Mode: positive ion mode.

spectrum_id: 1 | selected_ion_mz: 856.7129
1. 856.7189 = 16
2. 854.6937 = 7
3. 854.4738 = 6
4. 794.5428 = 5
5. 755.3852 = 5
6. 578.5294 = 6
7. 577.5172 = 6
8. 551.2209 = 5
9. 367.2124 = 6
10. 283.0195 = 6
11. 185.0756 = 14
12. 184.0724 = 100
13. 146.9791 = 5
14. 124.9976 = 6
A weak lead: PC O-42:2, C50H98NO7P, [M+H]+. Eluted at 478 s.
Peak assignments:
- 577.5172: C37H69O4+
- 578.5294: C33H73NO4P+
- 856.7189: C50H99NO7P+ precursor

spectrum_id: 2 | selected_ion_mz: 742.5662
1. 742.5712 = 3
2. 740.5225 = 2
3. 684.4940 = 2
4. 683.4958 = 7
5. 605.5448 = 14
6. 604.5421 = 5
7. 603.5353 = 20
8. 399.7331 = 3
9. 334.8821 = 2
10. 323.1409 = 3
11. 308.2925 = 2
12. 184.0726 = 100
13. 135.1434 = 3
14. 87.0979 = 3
C42H81NO7P+; most likely C42H80NO7P as [M+H]+. No structure assigned. Class: Glycerophospholipids. Eluted at 441 s.
Peak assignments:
- 603.5353: C39H71O4+
- 604.5421: C35H75NO4P+
- 683.4958: C39H72O7P+ loss of C3H9N
- 742.5712: C42H81NO7P+ precursor

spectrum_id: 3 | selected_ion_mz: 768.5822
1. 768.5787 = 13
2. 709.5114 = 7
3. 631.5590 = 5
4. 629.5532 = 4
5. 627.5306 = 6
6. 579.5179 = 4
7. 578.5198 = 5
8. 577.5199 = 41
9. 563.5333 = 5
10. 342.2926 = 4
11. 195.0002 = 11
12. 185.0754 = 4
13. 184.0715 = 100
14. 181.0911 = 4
Probably PC O-36:4, C44H82NO7P, as [M+H]+. A better scan would help confirm this. Eluted at 454 s.
Peak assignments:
- 577.5199: C37H69O4+
- 629.5532: C41H73O4+
- 709.5114: C41H74O7P+ loss of C3H9N

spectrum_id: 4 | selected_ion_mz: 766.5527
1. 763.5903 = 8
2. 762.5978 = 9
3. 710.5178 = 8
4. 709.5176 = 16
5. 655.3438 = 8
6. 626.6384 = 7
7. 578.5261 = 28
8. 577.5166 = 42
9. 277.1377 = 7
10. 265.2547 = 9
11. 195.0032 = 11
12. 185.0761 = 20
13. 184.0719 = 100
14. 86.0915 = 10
Tentative composition C40H81NO10P+. A better scan would help confirm this. Eluted at 430 s.
Peak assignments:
- 195.0032: C5H8O6P+
- 577.5166: C37H69O4+
- 578.5261: C33H73NO4P+

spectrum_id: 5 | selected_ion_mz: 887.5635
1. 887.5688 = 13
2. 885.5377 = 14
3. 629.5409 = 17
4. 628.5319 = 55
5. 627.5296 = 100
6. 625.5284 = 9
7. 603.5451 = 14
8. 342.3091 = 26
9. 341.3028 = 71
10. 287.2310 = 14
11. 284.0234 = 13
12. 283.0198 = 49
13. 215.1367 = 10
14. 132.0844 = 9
C47H84O13P+; most likely C47H83O13P as [M+H]+. No structure assigned. Class: Glycerophospholipids. Eluted at 446 s.
Peak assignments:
- 283.0198: C8H12O9P+
- 341.3028: C21H41O3+
- 887.5688: C47H84O13P+ precursor

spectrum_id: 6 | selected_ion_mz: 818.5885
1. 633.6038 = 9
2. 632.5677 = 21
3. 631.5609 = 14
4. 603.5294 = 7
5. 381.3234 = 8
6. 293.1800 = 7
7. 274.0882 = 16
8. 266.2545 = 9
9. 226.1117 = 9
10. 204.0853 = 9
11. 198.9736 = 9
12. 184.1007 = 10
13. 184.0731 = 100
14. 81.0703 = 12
A weak lead: PC 36:2;O2, C44H84NO10P, [M+H]+. Eluted at 444 s.
Peak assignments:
- 81.0703: C6H9+
- 204.0853: C8H14NO5+
- 632.5677: C37H79NO4P+

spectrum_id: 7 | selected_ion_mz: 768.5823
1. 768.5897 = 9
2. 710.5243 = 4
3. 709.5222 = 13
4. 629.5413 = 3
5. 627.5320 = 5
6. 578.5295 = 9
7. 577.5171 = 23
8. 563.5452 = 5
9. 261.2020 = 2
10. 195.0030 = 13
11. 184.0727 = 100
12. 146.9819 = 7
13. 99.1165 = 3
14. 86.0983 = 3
A weak lead: PC O-36:4, C44H82NO7P, [M+H]+. A better scan would help confirm this. Eluted at 486 s.
Peak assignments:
- 195.0030: C5H8O6P+
- 577.5171: C37H69O4+
- 578.5295: C33H73NO4P+
- 627.5320: C41H71O4+
- 768.5897: C44H83NO7P+ precursor

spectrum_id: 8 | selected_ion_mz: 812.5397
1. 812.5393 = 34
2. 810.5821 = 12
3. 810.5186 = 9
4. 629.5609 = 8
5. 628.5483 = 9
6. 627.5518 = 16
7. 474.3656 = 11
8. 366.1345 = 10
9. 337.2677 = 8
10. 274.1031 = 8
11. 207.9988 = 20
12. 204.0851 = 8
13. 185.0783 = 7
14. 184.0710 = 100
A weak lead: PC 36:5;O2, C44H78NO10P, [M+H]+. Eluted at 425 s.
Peak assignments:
- 204.0851: C8H14NO5+
- 207.9988: C5H7NO6P+
- 274.1031: C8H21NO7P+
- 366.1345: C21H20NO5+
- 474.3656: C26H53NO4P+
- 628.5483: C37H74NO6+
- 812.5393: C44H79NO10P+ precursor

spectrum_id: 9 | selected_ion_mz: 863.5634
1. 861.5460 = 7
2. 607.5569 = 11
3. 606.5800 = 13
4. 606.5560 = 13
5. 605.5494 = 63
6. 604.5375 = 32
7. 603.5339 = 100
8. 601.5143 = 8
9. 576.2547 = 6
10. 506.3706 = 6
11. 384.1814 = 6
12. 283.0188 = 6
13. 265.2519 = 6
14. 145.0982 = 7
C45H84O13P+; most likely C45H83O13P as [M+H]+. No structure assigned. Eluted at 476 s.
Peak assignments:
- 265.2519: C18H33O+
- 283.0188: C8H12O9P+
- 603.5339: C39H71O4+
- 605.5494: C39H73O4+

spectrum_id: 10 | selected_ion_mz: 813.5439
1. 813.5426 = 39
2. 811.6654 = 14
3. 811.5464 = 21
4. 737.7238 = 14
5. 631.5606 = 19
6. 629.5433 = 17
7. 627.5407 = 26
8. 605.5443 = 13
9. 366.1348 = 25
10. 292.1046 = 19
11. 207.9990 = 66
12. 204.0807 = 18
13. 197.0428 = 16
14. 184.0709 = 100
Tentative composition C44H79NO10P+. What was isolated is the M+1 isotope of that ion. Eluted at 425 s.

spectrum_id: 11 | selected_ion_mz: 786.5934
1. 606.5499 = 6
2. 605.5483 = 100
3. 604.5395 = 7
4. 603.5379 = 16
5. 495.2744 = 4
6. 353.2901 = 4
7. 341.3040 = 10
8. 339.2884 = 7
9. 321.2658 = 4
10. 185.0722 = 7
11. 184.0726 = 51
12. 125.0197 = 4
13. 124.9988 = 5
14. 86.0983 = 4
Tentative composition C44H85NO8P+. A better scan would help confirm this. Eluted at 376 s.
Peak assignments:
- 124.9988: C2H6O4P+
- 339.2884: C21H39O3+
- 341.3040: C21H41O3+
- 603.5379: C39H71O4+
- 605.5483: C39H73O4+

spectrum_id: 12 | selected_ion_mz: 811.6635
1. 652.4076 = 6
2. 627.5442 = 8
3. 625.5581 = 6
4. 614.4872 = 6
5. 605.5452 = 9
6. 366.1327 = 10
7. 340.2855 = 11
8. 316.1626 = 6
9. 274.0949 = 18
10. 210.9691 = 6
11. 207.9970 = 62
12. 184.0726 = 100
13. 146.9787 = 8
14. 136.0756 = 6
Probably SM 42:3;O2, C47H91N2O6P, as [M+H]+. Eluted at 415 s.
Peak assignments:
- 136.0756: C8H10NO+
- 340.2855: C20H38NO3+
- 614.4872: C35H69NO5P+
- 627.5442: C38H76O4P+

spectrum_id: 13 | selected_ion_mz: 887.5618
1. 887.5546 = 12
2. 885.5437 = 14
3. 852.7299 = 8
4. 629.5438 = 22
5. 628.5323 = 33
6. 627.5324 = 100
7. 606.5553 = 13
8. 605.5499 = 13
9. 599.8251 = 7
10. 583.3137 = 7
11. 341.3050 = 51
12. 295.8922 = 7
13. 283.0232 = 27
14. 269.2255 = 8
C47H84O13P+; most likely C47H83O13P as [M+H]+. No structure assigned. Class: Glycerophospholipids. Eluted at 413 s.
Peak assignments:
- 269.2255: C20H29+
- 341.3050: C21H41O3+
- 605.5499: C39H73O4+
- 627.5324: C41H71O4+
- 887.5546: C47H84O13P+ precursor

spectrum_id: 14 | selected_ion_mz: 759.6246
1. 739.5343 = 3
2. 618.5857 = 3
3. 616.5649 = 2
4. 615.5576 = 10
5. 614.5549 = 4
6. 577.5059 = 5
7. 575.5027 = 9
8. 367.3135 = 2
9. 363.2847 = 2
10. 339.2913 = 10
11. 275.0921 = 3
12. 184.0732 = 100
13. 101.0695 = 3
Ranked ion formulas (unconfirmed): C46H83N2O6+, score 0.23. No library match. Eluted at 472 s.

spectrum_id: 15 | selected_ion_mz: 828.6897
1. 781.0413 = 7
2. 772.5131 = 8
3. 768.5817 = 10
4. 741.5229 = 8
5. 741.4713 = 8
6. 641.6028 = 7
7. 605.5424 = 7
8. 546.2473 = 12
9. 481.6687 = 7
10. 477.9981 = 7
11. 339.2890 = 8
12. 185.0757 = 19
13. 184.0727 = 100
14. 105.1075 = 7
A weak lead: PC O-40:2, C48H94NO7P, [M+H]+. A better scan would help confirm this. Eluted at 456 s.
Peak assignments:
- 339.2890: C21H39O3+

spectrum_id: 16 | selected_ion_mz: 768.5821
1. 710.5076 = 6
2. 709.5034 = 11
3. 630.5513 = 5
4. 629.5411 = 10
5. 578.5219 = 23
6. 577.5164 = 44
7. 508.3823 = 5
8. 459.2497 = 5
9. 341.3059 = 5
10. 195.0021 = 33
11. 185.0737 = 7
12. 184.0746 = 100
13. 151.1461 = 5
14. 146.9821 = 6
Tentative composition C44H83NO7P+. A better scan would help confirm this. Eluted at 448 s.
Peak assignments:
- 341.3059: C21H41O3+
- 459.2497: C23H40O7P+
- 577.5164: C37H69O4+
- 578.5219: C33H73NO4P+
- 630.5513: C37H77NO4P+
- 710.5076: C40H73NO7P+ loss of C4H10

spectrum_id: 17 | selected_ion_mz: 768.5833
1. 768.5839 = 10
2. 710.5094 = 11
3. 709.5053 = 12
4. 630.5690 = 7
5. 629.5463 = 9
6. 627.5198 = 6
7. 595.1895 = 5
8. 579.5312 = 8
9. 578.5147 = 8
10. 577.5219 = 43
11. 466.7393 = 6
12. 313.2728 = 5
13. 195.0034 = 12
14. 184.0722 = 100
Tentative composition C44H83NO7P+. A better scan would help confirm this. Eluted at 438 s.
Peak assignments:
- 195.0034: C5H8O6P+
- 313.2728: C19H37O3+
- 577.5219: C37H69O4+
- 578.5147: C36H68NO4+
- 579.5312: C37H71O4+
- 710.5094: C40H73NO7P+ loss of C4H10
- 768.5839: C44H83NO7P+ precursor

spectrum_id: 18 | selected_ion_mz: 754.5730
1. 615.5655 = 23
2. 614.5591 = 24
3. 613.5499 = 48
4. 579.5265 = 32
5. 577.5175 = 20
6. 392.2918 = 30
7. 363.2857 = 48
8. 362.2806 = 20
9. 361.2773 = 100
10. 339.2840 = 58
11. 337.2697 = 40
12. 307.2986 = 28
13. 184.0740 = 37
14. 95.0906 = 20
Tentative composition C43H81NO7P+. Class: Glycerophospholipids. Eluted at 458 s.
Peak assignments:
- 307.2986: C21H39O+
- 337.2697: C21H37O3+
- 363.2857: C23H39O3+
- 577.5175: C37H69O4+
- 613.5499: C41H73O3+
- 614.5591: C37H77NO3P+

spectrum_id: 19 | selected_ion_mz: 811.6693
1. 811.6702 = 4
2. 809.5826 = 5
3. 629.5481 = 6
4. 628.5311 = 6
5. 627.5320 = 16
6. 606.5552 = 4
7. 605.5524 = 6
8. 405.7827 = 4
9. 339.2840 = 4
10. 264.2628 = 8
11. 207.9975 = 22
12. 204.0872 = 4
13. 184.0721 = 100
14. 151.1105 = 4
C47H92N2O6P+; most likely C47H91N2O6P as [M+H]+. No structure assigned. Class: Sphingolipids. Eluted at 446 s.

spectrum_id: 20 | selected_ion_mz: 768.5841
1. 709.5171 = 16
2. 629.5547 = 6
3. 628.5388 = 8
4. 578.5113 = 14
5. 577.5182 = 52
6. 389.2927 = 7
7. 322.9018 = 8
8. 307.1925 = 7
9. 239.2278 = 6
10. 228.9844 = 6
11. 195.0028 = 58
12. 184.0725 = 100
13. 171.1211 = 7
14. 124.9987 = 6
Tentative composition C44H83NO7P+. A better scan would help confirm this. Eluted at 424 s.
Peak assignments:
- 124.9987: C2H6O4P+
- 577.5182: C37H69O4+
- 578.5113: C36H68NO4+
- 628.5388: C37H75NO4P+
- 709.5171: C41H74O7P+ loss of C3H9N

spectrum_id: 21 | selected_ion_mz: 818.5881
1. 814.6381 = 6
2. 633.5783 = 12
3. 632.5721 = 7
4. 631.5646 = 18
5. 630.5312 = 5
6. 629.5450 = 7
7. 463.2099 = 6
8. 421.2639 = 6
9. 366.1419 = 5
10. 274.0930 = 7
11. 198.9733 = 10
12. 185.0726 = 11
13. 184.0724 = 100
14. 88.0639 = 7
Probably PC 36:2;O2, C44H84NO10P, as [M+H]+. Eluted at 478 s.
Peak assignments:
- 274.0930: C11H16NO7+
- 463.2099: C21H36O9P+
- 630.5312: C36H72NO7+
- 631.5646: C41H75O4+
- 632.5721: C37H79NO4P+
- 633.5783: C41H77O4+

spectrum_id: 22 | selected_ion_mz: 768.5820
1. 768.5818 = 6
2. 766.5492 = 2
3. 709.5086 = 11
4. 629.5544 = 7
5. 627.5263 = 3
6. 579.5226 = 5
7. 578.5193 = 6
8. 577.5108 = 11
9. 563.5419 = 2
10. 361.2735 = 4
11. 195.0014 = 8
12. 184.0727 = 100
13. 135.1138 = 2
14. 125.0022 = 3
A weak lead: PC O-36:4, C44H82NO7P, [M+H]+. A better scan would help confirm this. Eluted at 482 s.
Peak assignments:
- 361.2735: C23H37O3+
- 709.5086: C41H74O7P+ loss of C3H9N
- 768.5818: C44H83NO7P+ precursor

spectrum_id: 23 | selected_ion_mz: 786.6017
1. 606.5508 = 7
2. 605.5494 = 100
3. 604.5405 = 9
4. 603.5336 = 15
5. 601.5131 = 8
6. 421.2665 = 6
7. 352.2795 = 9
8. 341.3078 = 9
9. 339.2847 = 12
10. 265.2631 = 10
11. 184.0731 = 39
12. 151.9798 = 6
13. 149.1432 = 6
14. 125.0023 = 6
Tentative composition C44H85NO8P+. Class: Glycerophospholipids. Eluted at 359 s.
Peak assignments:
- 601.5131: C39H69O4+
- 603.5336: C39H71O4+
- 605.5494: C39H73O4+

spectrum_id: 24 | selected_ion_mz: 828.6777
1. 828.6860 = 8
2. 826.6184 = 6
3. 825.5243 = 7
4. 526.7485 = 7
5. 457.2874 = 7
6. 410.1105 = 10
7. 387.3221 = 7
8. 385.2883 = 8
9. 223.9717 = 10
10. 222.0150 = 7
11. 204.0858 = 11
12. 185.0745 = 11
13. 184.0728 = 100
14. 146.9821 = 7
A weak lead: PC O-40:2, C48H94NO7P, [M+H]+. A better scan would help confirm this. Eluted at 476 s.
Peak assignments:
- 222.0150: C6H9NO6P+
- 387.3221: C26H43O2+
- 828.6860: C48H95NO7P+ precursor

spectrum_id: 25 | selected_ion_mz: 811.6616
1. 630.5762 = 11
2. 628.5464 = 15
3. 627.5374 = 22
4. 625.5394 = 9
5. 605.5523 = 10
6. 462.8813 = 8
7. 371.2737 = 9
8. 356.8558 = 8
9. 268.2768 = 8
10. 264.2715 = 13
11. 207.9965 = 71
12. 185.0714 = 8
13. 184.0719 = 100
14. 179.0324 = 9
Probably SM 42:3;O2, C47H91N2O6P, as [M+H]+. A better scan would help confirm this. Eluted at 395 s.
Peak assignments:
- 371.2737: C28H35+

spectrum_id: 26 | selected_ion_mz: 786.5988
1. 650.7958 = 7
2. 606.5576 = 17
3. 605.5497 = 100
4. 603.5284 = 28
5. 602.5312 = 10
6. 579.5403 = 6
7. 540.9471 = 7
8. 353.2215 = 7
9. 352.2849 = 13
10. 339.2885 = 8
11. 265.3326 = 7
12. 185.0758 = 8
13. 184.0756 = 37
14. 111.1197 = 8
Tentative composition C44H85NO8P+. Class: Glycerophospholipids. Eluted at 365 s.
Peak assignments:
- 339.2885: C21H39O3+
- 352.2849: C21H38NO3+
- 353.2215: C20H34O3P+
- 605.5497: C39H73O4+

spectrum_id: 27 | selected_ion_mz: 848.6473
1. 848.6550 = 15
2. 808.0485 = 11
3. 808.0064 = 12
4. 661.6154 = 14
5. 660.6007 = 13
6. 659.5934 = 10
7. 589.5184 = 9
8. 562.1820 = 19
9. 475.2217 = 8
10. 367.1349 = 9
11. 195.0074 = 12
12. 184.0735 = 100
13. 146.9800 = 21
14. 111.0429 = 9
A weak lead: PC O-42:6, C50H90NO7P, [M+H]+. A better scan would help confirm this. Eluted at 484 s.
Peak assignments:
- 111.0429: C6H7O2+
- 589.5184: C38H69O4+
- 661.6154: C43H81O4+
- 848.6550: C50H91NO7P+ precursor

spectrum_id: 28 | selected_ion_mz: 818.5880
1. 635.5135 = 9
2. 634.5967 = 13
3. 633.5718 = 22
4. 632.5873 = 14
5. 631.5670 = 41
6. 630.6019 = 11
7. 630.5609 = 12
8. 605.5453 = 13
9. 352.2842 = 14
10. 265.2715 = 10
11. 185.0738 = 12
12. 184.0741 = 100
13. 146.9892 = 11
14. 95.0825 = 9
Tentative composition C44H85NO10P+. Class: Glycerophospholipids. Eluted at 462 s.
Peak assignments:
- 352.2842: C21H38NO3+
- 630.6019: C38H80NO5+
- 631.5670: C41H75O4+

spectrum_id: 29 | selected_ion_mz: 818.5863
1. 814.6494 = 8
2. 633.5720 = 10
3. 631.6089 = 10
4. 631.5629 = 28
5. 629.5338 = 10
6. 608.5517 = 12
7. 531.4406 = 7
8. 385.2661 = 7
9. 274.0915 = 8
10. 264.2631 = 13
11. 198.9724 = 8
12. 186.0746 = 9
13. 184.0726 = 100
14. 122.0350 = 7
A weak lead: PC 36:2;O2, C44H84NO10P, [M+H]+. Eluted at 474 s.
Peak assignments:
- 274.0915: C11H16NO7+
- 531.4406: C34H59O4+
- 629.5338: C37H73O7+
- 631.5629: C41H75O4+

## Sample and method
Source: Homo sapiens
Mass spectrometer: maXis
Run details: blank injection
Method: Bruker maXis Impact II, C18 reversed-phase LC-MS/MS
Clinical group: cystic fibrosis
Material: sputum
Extract: ethyl acetate and methanol
Dataset: Longitudinal CF Sputum Samples
Keywords: Cystic Fibrosis
MassIVE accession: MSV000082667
